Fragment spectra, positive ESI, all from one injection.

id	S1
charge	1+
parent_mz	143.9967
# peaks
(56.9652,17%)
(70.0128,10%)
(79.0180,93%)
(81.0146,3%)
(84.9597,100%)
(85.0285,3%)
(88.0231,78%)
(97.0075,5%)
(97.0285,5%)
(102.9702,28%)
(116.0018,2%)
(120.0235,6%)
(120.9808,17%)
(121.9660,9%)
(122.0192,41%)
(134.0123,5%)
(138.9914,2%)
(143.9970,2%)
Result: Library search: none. No formula scored well. Small ions: 97.0285 C5H5O2+, 79.0180 C5H3O+. Elutes at 3.8 min.

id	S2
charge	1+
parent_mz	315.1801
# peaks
(64.0441,4%)
(84.9594,7%)
(88.9052,5%)
(89.0597,63%) [C4H9O2+ from *CCOCCO]
(91.0541,5%) [C7H7+]
(93.0697,24%) [C7H9+]
(95.0493,7%) [C6H7O+ from *Oc1ccccc1]
(99.0445,8%) [C5H7O2+]
(119.0849,6%) [C9H11+ loss of C7H16O6]
(121.0648,100%) [C8H9O+ from *CCOc1ccccc1]
(133.0862,22%) [C6H13O3+ from *CCOCCOCCO]
(137.8904,5%)
(149.0598,55%) [C9H9O2+ loss of C7H18O4]
(165.0911,31%) [C10H13O2+ from *CCOCCOc1ccccc1]
(232.9281,9%)
(250.9393,7%)
(315.1783,8%) [C16H27O6+ (precursor)]
Result: Likely 2-[2-[2-[2-(2-phenoxyethoxy)ethoxy]ethoxy]ethoxy]ethanol, OCCOCCOCCOCCOCCOc1ccccc1 (C16H26O6, [M+H]+). Likely class: Phenol ethers. Elutes at 3.8 min.
Possible structures for C16H26O6 [M+H]+ (probability): 2-[2-[2-[2-(2-phenoxyethoxy)ethoxy]ethoxy]ethoxy]ethanol, OCCOCCOCCOCCOCCOc1ccccc1 (0.71); none of these (0.29)

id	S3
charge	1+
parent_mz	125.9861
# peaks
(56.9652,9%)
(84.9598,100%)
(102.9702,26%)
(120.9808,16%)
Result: Likely calcium adduct ion: CaC3H4NO2+. Elutes at 3.8 min.

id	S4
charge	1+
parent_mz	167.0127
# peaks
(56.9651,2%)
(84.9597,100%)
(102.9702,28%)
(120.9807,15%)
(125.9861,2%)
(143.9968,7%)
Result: Reads as inorganic or metal-containing ion. Elutes at 3.9 min.

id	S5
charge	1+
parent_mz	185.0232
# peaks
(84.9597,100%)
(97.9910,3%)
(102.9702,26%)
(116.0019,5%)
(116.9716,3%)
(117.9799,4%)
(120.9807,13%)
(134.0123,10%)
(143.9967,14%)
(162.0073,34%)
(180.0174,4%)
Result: Likely calcium adduct ion: CaC5H9N2O3+. Elutes at 3.9 min.

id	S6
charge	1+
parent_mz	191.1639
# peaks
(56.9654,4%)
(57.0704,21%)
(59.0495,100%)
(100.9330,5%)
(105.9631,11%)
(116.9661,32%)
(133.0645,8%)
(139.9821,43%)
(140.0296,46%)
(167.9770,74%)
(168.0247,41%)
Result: Ion C10H23O3+, likely [M+H]+ of C10H22O3; structure open. Much of the strong signal is not assigned to this ion. Elutes at 4.0 min.

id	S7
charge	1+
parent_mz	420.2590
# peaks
(87.0440,5%) [C4H7O2+]
(89.0597,79%) [C4H9O2+ from *CCOCCO]
(93.0700,20%) [C7H9+]
(97.0422,2%)
(121.0646,100%) [C8H9O+ from *CCOc1ccccc1]
(122.0678,3%)
(133.0859,47%) [C6H13O3+ from *CCOCCOCCO]
(147.0798,4%) [C10H11O+]
(165.0909,51%) [C10H13O2+ from *CCOCCOc1ccccc1]
(175.8201,2%)
(177.1118,11%) [C8H17O4+ from *CCOCCOCCOCCO]
(206.9319,2%)
(208.0009,2%)
(209.1160,18%)
(299.7693,2%)
(403.2329,17%) [C20H35O8+ loss of NH3]
(410.7033,3%)
Result: Likely OCCOCCOCCOCCOCCOCCOCCOc1ccccc1 (C20H34O8, [M+NH4]+). Likely class: Phenol ethers. Elutes at 4.0 min.
Possible structures for C20H34O8 [M+NH4]+ (probability): OCCOCCOCCOCCOCCOCCOCCOc1ccccc1 (0.78); none of these (0.22)

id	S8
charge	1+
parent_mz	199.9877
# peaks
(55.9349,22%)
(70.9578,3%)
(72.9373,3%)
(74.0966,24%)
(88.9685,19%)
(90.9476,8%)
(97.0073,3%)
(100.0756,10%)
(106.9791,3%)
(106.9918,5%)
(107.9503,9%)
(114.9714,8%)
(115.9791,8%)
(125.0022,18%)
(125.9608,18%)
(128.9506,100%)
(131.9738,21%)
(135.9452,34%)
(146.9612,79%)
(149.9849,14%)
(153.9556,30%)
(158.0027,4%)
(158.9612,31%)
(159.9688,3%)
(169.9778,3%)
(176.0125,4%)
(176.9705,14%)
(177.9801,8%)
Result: Reads as inorganic or metal-containing ion. Elutes at 4.0 min.

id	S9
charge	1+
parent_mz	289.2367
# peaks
(55.0548,9%) [C4H7+]
(57.0703,13%) [C4H9+]
(69.0702,9%) [C5H9+]
(81.0701,12%) [C6H9+]
(83.0856,100%) [C6H11+]
(89.0596,80%)
(90.9766,41%)
(97.1011,7%) [C7H13+ loss of C9H20O4]
(133.0856,26%)
(151.0962,10%) [C6H15O4+ loss of C10H18]
(220.9344,7%)
(237.9075,13%)
Result: Ion C16H33O4+, likely [M+H]+ of C16H32O4; structure open. Elutes at 4.1 min.
Possible structures for C16H32O4 [M+H]+ (probability): CC1CCC(C(C)C)C(OCCOCCOCCO)C1 (0.39); 2-[2-[2-[(E)-dec-5-enoxy]ethoxy]ethoxy]ethanol, CCCCC=CCCCCOCCOCCOCCO (0.11); none of these (0.50)

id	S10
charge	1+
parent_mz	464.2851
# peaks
(87.0441,7%) [C4H7O2+]
(89.0597,67%) [C4H9O2+]
(93.0699,16%) [C7H9+]
(95.0491,3%)
(121.0647,100%) [C8H9O+]
(122.0683,4%)
(133.0858,40%) [C6H13O3+]
(147.0802,7%) [C10H11O+]
(165.0910,40%) [C10H13O2+]
(177.1121,12%) [C8H17O4+]
(209.1166,12%) [C12H17O3+]
(447.2577,7%) [C22H39O9+ loss of NH3]
(447.3466,3%)
Result: Tentatively OCCOCCOCCOCCOCCOCCOCCOCCOc1ccccc1 (C22H38O9, [M+NH4]+). Likely class: Phenol ethers. Elutes at 4.1 min.
Possible structures for C22H38O9 [M+NH4]+ (probability): OCCOCCOCCOCCOCCOCCOCCOCCOc1ccccc1 (0.68); none of these (0.32)

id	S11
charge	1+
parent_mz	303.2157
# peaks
(55.0547,14%) [C4H7+]
(57.0704,11%) [C4H9+]
(67.0544,9%) [C5H7+]
(69.0701,45%) [C5H9+]
(81.0699,29%) [C6H9+]
(83.0856,100%) [C6H11+]
(87.0441,12%) [C4H7O2+]
(89.0597,15%) [C4H9O2+]
(95.0855,13%) [C7H11+]
(97.1012,12%) [C7H13+]
(99.0437,8%) [C5H7O2+]
(103.0387,80%) [C4H7O3+]
(105.0697,8%) [C8H9+ loss of C8H22O5]
(107.0704,15%) [C4H11O3+ loss of C12H20O2]
(113.0598,8%) [C6H9O2+ loss of C10H22O3]
(119.0701,9%) [C5H11O3+ loss of C11H20O2]
(133.0646,77%) [C9H9O+ loss of C7H22O4]
(135.1162,9%) [C10H15+ loss of C6H16O5]
(153.1274,42%) [C10H17O+ loss of C6H14O4]
(196.0182,39%)
(197.1543,11%) [C12H21O2+ loss of C4H10O3]
(209.9972,34%)
(214.0294,13%)
(239.0494,12%)
(240.0081,44%)
(257.0604,56%)
(258.0183,52%)
(263.0229,18%)
Result: Best ion formula, uncertain: C16H31O5+. Elutes at 4.1 min.

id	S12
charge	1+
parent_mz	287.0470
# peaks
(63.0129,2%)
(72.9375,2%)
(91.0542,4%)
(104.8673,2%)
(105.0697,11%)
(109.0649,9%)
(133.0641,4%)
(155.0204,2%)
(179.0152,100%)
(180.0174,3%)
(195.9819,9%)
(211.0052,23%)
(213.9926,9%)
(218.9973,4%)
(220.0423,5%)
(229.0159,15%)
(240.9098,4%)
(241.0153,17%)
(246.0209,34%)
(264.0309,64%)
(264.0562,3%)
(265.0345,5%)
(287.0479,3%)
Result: Likely iron adduct ion: FeC13H15N2O2+. Elutes at 4.1 min.

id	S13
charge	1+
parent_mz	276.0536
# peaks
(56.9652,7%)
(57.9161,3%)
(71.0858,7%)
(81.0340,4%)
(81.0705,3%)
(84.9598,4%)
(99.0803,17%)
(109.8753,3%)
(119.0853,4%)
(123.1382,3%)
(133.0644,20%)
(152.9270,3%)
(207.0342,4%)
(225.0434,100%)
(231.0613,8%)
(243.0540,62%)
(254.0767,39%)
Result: Reads as siloxane background ion. Elutes at 4.1 min.

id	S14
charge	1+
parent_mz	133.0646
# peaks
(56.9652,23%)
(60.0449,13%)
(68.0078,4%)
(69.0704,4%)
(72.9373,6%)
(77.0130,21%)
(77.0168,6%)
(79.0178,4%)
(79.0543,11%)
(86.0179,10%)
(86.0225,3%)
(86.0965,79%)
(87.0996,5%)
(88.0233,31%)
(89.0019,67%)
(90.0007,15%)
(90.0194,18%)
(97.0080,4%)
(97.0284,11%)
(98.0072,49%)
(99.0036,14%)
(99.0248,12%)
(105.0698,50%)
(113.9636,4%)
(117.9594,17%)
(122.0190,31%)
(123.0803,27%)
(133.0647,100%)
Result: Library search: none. No formula scored well. Mass differences fit CO to 105.0698. Small ions: 105.0698 C8H9+, 86.0965 C5H12N+, 79.0543 C6H7+, 79.0178 C5H3O+. Commonly read as 86.0965 (leucine or isoleucine immonium), though other structures fit. Elutes at 4.2 min.

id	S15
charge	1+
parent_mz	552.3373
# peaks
(87.0441,10%) [C4H7O2+]
(89.0597,73%) [C4H9O2+ from *CCOCCO]
(91.0541,4%) [C7H7+]
(93.0699,18%) [C7H9+]
(95.0490,4%)
(103.0541,3%)
(107.0702,3%)
(119.0491,3%)
(121.0647,100%) [C8H9O+ from *CCOc1ccccc1]
(122.0679,3%)
(131.0702,3%)
(133.0859,43%) [C6H13O3+ from *CCOCCOCCO]
(147.0803,8%) [C10H11O+]
(149.0958,3%)
(165.0910,39%) [C10H13O2+ from *CCOCCOc1ccccc1]
(177.1120,11%) [C8H17O4+ from *CCOCCOCCOCCO]
(209.1172,14%) [C12H17O3+ from *CCOCCOCCOc1ccccc1]
(447.3466,3%)
(535.3137,3%)
Result: Likely OCCOCCOCCOCCOCCOCCOCCOCCOCCOCCOc1ccccc1 (C26H46O11, [M+NH4]+). Likely class: Phenol ethers. Elutes at 4.2 min.
Possible structures for C26H46O11 [M+NH4]+ (probability): OCCOCCOCCOCCOCCOCCOCCOCCOCCOCCOc1ccccc1 (0.74); none of these (0.26)

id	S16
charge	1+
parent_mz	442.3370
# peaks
(57.0340,7%) [C3H5O+]
(59.0496,100%) [C3H7O+]
(89.0598,6%) [C4H9O2+ from *COC(C)CO]
(115.0752,4%)
(117.0910,44%) [C6H13O2+]
(175.1330,16%) [C9H19O3+]
(233.1751,5%) [C12H25O4+]
Result: Likely PPG (7), CC(O)COC(C)COC(C)COC(C)COC(C)COC(C)COC(C)CO (C21H44O8, [M+NH4]+). Likely class: Organooxygen compounds. Elutes at 4.2 min.
Possible structures for C21H44O8 [M+NH4]+ (probability): PPG (7), CC(O)COC(C)COC(C)COC(C)COC(C)COC(C)COC(C)CO (0.86); CC(O)COCC(C)OCC(C)OCC(C)OCC(C)OCC(C)OCC(C)O (0.03); none of these (0.11)

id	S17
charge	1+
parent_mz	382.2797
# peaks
(69.0701,41%) [C5H9+]
(81.0700,18%) [C6H9+]
(83.0856,22%) [C6H11+]
(87.0442,9%) [C4H7O2+]
(89.0597,45%) [C4H9O2+]
(93.0698,9%) [C7H9+]
(95.0855,18%) [C7H11+]
(97.0648,6%) [C6H9O+]
(97.1011,6%) [C7H13+]
(103.0388,8%) [C4H7O3+]
(107.0701,5%) [C4H11O3+]
(107.0855,10%) [C8H11+]
(109.1012,12%) [C8H13+]
(111.1168,9%) [C8H15+]
(125.1323,11%) [C9H17+]
(133.0858,19%) [C6H13O3+]
(135.1167,23%) [C10H15+]
(151.0965,6%) [C6H15O4+]
(153.1273,77%) [C10H17O+]
(171.1379,10%) [C10H19O2+]
(177.1115,7%) [C8H17O4+]
(195.1225,26%) [C8H19O5+ loss of C10H21NO2]
(197.1535,75%) [C12H21O2+ loss of C6H19NO5]
(215.1644,17%)
(259.1900,19%)
(347.2428,100%) [C18H35O6+ loss of H2O + NH3]
(348.2462,10%)
(365.2530,6%) [C18H37O7+ loss of NH3]
Result: [M+NH4]+ of C18H36O7; a weak lead is O=C(CCCCCCCCCO)OCCOCCOCCOCCO or something close to it. Elutes at 4.2 min.
Possible structures for C18H36O7 [M+NH4]+ (probability): O=C(CCCCCCCCCO)OCCOCCOCCOCCO (0.37); none of these (0.63)

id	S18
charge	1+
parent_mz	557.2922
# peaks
(53.9137,3%)
(59.0496,10%) [C3H7O+]
(73.0287,9%) [C3H5O2+]
(73.0652,4%) [C4H9O+]
(80.0545,5%)
(87.0442,18%) [C4H7O2+]
(89.0599,45%) [C4H9O2+]
(95.0940,4%)
(96.8909,4%)
(113.0599,4%) [C6H9O2+]
(133.0859,17%) [C6H13O3+]
(141.0546,5%) [C7H9O3+]
(155.0706,31%) [C8H11O3+]
(177.1125,6%) [C8H17O4+]
(557.2927,100%) [C26H46NaO11+ (precursor)]
Result: Tentatively OCCOCCOCCOCCOCCOCCOCCOCCOCCOCCOc1ccccc1 (C26H46O11, [M+Na]+). Likely class: Phenol ethers. Another ion of the same compound would help confirm this. Elutes at 4.2 min.

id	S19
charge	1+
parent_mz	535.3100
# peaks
(51.9539,5%)
(73.0287,8%) [C3H5O2+]
(80.0546,7%)
(87.0443,13%) [C4H7O2+]
(89.0596,100%) [C4H9O2+ from *CCOCCO]
(93.0697,10%) [C7H9+]
(121.0648,85%) [C8H9O+ from *CCOc1ccccc1]
(133.0856,49%) [C6H13O3+ from *CCOCCOCCO]
(143.0895,5%)
(165.0912,26%) [C10H13O2+ from *CCOCCOc1ccccc1]
(359.3928,8%)
Result: Likely OCCOCCOCCOCCOCCOCCOCCOCCOCCOCCOc1ccccc1 (C26H46O11, [M+H]+). Likely class: Phenol ethers. Elutes at 4.2 min.
Possible structures for C26H46O11 [M+H]+ (probability): OCCOCCOCCOCCOCCOCCOCCOCCOCCOCCOc1ccccc1 (0.71); none of these (0.29)

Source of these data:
Sample origin: Homo sapiens
Instrument: Q Exactive
Preparation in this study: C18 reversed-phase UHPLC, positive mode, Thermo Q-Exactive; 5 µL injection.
Time: 10:00
Method: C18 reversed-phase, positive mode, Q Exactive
Project: SEED - - part 1 Jan 2018
Keywords: SEED, Human
